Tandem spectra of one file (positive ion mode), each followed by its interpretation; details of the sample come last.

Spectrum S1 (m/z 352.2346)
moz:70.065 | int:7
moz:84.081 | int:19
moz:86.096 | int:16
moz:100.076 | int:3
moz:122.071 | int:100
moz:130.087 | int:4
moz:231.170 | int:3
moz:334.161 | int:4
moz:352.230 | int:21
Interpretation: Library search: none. Formula: undetermined. Fragments with one fitting formula: 86.096 C5H12N+, 84.081 C5H10N+, 70.065 C4H8N+. Commonly read as 86.096 (leucine or isoleucine immonium), 84.081 (lysine or pipecolate immonium), though other structures fit. RT 2.2 min.

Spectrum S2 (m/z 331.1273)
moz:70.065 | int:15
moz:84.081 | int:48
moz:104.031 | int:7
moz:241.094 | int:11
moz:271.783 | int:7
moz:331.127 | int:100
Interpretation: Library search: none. Tentative formulas, best first: C17H19N2O5+ (73% of fragment height). Fragments with one fitting formula: 84.081 C5H10N+, 70.065 C4H8N+. Commonly read as 84.081 (lysine or pipecolate immonium), 70.065 (proline immonium), though other structures fit. RT 2.2 min.

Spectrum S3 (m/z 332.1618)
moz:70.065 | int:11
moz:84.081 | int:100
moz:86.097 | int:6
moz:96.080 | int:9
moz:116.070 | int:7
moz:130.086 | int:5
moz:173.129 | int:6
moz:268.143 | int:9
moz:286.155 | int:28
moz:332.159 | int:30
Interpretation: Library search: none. Tentative formulas, best first: C15H27NO5P+ (88% of fragment height). Fragments with one fitting formula: 130.086 C6H12NO2+, 116.070 C5H10NO2+, 96.080 C6H10N+, 86.097 C5H12N+, 84.081 C5H10N+, 70.065 C4H8N+. Commonly read as 84.081 (lysine or pipecolate immonium), though other structures fit. RT 2.2 min.

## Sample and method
Sample origin: Rattus norvegicus
Instrument: Q Exactive
Preparation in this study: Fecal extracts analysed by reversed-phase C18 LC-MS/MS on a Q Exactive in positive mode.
Sample: treatment: prebiotic diet; material: feces
Project: ONR Primary - Rat - fecal
Keywords: ONR, Stool, metabolomics, sleep, GNPS
